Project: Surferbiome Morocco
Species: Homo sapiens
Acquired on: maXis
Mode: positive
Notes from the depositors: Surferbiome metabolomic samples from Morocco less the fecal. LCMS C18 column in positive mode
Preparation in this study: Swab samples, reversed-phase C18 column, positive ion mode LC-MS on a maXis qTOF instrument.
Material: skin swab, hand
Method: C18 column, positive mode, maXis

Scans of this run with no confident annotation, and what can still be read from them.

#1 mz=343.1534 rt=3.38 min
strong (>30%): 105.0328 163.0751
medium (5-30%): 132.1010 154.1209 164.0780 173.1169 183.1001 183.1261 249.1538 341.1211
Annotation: [M+H]+ of C20H22O5; a weak lead is Di(propylene glycol) dibenzoate, CC(COCC(C)OC(=O)c1ccccc1)OC(=O)c1ccccc1 or something close to it.
Candidates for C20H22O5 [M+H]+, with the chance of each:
Di(propylene glycol) dibenzoate, CC(COCC(C)OC(=O)c1ccccc1)OC(=O)c1ccccc1, p=0.43
not listed, p=0.57
Annotated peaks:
m/z 105.0328 C7H5O+
m/z 163.0751 C10H11O2+
m/z 173.1169 C9H17O3+

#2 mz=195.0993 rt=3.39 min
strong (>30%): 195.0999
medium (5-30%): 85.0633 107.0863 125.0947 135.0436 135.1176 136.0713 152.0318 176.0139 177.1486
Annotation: Tentative composition C9H16NaO3+. Another ion of the same compound would help confirm this.

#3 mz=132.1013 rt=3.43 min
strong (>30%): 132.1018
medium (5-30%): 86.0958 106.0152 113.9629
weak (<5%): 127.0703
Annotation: [M+H]+ of C6H13NO2; a weak lead is Leucine, CC(C)CC(N)C(=O)O or something close to it. Likely class: Carboxylic acids and derivatives. A better scan would help confirm this.
Candidates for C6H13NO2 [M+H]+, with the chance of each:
Leucine, CC(C)CC(N)C(=O)O, p=0.53
Isoleucine, CCC(C)C(N)C(=O)O, p=0.06
not listed, p=0.41
Annotated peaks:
m/z 86.0958 C5H12N+
m/z 132.1018 precursor

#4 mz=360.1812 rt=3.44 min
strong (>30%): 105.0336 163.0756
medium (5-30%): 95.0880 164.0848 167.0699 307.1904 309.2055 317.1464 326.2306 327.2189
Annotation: Tentative composition C20H26NO5+. A better scan would help confirm this.
Annotated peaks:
m/z 95.0880 C7H11+
m/z 105.0336 C7H5O+
m/z 163.0756 C10H11O2+
m/z 167.0699 C9H11O3+

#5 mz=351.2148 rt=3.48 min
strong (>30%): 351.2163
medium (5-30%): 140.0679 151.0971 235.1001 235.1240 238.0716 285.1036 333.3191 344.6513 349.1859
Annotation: Tentative composition C20H31O5+. A better scan would help confirm this.

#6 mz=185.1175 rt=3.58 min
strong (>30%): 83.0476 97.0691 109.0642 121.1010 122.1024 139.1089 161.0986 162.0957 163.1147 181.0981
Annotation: Composition C10H17O3+; not identified further. A better scan would help confirm this. Some main peaks are unassigned, so the spectrum may be mixed.

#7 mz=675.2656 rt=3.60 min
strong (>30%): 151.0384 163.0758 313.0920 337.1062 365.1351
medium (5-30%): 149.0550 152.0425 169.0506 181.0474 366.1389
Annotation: Ion C34H43O14+, likely [M+H]+ of C34H42O14; structure open. Likely class: Lignan glycosides. A better scan would help confirm this.
Candidates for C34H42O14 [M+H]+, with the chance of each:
COc1cc(CC(CO)C(CO)Cc2ccc(OC3OC(COC(=O)c4ccc(O)c(OC)c4)C(O)C(O)C3O)c(OC)c2)ccc1O, p=0.39
not listed, p=0.61
Annotated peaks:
m/z 163.0758 C10H11O2+
m/z 169.0506 C8H9O4+
m/z 313.0920 C14H17O8+

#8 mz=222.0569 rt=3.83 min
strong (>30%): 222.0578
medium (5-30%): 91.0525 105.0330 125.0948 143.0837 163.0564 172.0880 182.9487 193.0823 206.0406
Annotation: Tentative composition C9H13NNaO2S+. Another ion of the same compound would help confirm this.

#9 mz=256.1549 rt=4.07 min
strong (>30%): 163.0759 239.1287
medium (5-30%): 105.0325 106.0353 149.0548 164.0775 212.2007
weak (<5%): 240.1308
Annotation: Ion C13H22NO4+, likely [M+NH4]+ of C13H18O4; structure open. Likely class: Benzene and substituted derivatives. A better scan would help confirm this.
Annotated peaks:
m/z 163.0759 C10H11O2+
m/z 239.1287 C13H19O4+

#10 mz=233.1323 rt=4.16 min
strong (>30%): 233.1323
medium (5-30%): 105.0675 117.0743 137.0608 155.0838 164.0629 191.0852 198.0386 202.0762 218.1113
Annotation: Precursor loses C3H6 to 191.0852, C6H6 to 155.0838. Formula: undetermined. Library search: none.

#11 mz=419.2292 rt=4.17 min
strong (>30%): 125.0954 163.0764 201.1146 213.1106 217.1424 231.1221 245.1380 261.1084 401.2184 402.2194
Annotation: Tentative composition C20H35O9+. A better scan would help confirm this.

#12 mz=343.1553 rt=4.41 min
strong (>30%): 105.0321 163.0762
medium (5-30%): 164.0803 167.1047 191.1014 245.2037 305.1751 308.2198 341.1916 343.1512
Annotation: [M+H]+ of C20H22O5; best candidate, uncertain: Di(propylene glycol) dibenzoate, CC(COCC(C)OC(=O)c1ccccc1)OC(=O)c1ccccc1.
Candidates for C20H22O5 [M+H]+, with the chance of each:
Di(propylene glycol) dibenzoate, CC(COCC(C)OC(=O)c1ccccc1)OC(=O)c1ccccc1, p=0.52
2-(2-benzoyloxypropoxy)propyl benzoate, CC(COC(=O)c1ccccc1)OCC(C)OC(=O)c1ccccc1, p=0.07
3-(3-benzoyloxypropoxy)propyl benzoate, O=C(OCCCOCCCOC(=O)c1ccccc1)c1ccccc1, p=0.07
not listed, p=0.34
Annotated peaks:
m/z 163.0762 C10H11O2+

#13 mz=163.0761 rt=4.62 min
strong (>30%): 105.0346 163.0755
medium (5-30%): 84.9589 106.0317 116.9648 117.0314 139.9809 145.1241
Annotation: Ion C10H11O2+, likely [M+H]+ of C10H10O2; structure open.

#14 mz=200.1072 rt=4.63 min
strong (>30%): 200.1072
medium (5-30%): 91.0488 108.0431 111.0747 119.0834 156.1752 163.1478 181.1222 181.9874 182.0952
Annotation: Tentative composition C13H14NO+. A better scan would help confirm this.

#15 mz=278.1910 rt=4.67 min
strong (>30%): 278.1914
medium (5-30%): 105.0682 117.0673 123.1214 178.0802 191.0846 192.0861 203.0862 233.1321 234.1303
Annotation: Tentative composition C20H24N+.

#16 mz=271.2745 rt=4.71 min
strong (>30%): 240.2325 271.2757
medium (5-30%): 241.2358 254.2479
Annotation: Tentative composition C16H35N2O+. A better scan would help confirm this.
Annotated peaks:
m/z 240.2325 C15H30NO+
m/z 254.2479 C16H32NO+
m/z 271.2757 precursor

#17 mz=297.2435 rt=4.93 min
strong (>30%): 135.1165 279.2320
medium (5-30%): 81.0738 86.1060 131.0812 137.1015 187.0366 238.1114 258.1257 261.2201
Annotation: Tentative composition C18H33O3+. Some main peaks are unassigned, so the spectrum may be mixed.

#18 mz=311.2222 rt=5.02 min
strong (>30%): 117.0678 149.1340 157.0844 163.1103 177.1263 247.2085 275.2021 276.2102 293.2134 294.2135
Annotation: Tentative composition C18H31O4+.

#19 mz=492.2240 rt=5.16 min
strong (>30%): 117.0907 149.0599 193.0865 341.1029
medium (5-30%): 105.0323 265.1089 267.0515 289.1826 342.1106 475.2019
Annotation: Precursor loses NH3 to 475.2019. Formula: undetermined. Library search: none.

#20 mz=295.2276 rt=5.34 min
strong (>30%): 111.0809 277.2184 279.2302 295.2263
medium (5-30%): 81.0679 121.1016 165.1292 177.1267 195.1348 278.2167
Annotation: Composition C18H31O3+; not identified further.

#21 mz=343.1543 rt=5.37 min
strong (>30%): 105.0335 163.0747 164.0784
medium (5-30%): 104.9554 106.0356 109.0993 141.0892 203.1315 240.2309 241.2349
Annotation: Tentative composition C20H23O5+.

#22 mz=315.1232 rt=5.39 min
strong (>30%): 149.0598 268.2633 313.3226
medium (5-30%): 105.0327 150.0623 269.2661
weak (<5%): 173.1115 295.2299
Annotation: Likely Diethylene glycol dibenzoate, O=C(OCCOCCOC(=O)c1ccccc1)c1ccccc1 (C18H18O5, [M+H]+).

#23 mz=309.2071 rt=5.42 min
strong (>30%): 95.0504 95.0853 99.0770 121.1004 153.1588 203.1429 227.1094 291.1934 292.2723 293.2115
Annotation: Composition C18H29O4+; not identified further. A better scan would help confirm this. Some main peaks are unassigned, so the spectrum may be mixed.

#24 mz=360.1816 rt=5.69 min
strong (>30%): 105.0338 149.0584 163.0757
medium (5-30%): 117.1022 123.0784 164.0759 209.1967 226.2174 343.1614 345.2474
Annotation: Tentative composition C20H26NO5+. A better scan would help confirm this.
Annotated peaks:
m/z 105.0338 C7H5O+
m/z 163.0757 C10H11O2+

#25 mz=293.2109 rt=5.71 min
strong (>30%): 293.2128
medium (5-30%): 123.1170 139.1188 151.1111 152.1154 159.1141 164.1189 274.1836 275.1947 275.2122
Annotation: Tentative composition C18H29O3+. A better scan would help confirm this.

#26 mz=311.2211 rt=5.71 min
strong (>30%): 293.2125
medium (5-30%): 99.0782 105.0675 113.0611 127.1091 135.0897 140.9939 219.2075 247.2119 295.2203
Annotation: Tentative composition C18H31O4+. A better scan would help confirm this. Some main peaks are unassigned, so the spectrum may be mixed.

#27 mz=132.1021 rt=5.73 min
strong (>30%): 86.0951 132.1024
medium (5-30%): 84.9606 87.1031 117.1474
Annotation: Composition C6H14NO2+; not identified further.

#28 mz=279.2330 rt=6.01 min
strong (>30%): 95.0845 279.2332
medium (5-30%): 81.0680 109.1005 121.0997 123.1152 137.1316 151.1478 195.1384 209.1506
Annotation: Composition C18H31O2+; not identified further. A better scan would help confirm this.

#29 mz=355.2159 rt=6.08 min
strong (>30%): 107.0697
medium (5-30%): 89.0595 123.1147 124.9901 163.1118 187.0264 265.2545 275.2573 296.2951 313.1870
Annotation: [M+H]+ of C16H34O6S; a weak lead is 2-(2-dodecoxyethoxy)ethyl hydrogen sulfate, CCCCCCCCCCCCOCCOCCOS(=O)(=O)O or something close to it. A better scan would help confirm this.
Candidates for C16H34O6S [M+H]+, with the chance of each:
2-(2-dodecoxyethoxy)ethyl hydrogen sulfate, CCCCCCCCCCCCOCCOCCOS(=O)(=O)O, p=0.63
not listed, p=0.37
Annotated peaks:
m/z 89.0595 C4H9O2+
m/z 107.0697 C4H11O3+
m/z 124.9901 C2H5O4S+
m/z 163.1118 C11H15O+

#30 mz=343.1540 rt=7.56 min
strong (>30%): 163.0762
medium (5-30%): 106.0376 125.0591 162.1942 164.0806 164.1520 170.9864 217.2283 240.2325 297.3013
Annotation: [M+H]+ of C20H22O5; a weak lead is Di(propylene glycol) dibenzoate, CC(COCC(C)OC(=O)c1ccccc1)OC(=O)c1ccccc1 or something close to it. A better scan would help confirm this.
Candidates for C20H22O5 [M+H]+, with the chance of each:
Di(propylene glycol) dibenzoate, CC(COCC(C)OC(=O)c1ccccc1)OC(=O)c1ccccc1, p=0.49
2-(2-benzoyloxypropoxy)propyl benzoate, CC(COC(=O)c1ccccc1)OCC(C)OC(=O)c1ccccc1, p=0.06
3-(3-benzoyloxypropoxy)propyl benzoate, O=C(OCCCOCCCOC(=O)c1ccccc1)c1ccccc1, p=0.06
not listed, p=0.39
Annotated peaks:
m/z 125.0591 C7H9O2+
m/z 163.0762 C10H11O2+

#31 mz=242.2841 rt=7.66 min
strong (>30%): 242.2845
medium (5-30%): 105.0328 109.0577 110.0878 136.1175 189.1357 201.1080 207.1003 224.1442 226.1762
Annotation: Tentative composition C16H36N+. A better scan would help confirm this.

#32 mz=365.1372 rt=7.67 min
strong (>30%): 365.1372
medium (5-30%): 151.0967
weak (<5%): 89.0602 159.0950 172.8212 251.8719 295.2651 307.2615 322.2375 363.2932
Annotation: Tentative composition C20H22NaO5+. Another ion of the same compound would help confirm this.

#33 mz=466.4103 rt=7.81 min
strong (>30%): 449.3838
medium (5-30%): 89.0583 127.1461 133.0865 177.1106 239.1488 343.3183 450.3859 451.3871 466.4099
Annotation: Ion C25H56NO6+, likely [M+NH4]+ of C25H52O6; structure open.
Candidates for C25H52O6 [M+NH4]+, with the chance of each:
CCCCCCCCCCCCCCCOCCOCCOCCOCCOCCO, p=0.48
CC(C)CCCC(C)CCCC(C)CCOCCOCCOCCOCCOCCO, p=0.04
not listed, p=0.48
Annotated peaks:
m/z 239.1488 C10H23O6+
m/z 449.3838 C25H53O6+
m/z 466.4099 precursor

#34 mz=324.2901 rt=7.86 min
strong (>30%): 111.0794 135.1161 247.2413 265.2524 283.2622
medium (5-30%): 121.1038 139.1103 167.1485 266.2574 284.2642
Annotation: Composition C20H38NO2+; not identified further. A better scan would help confirm this.
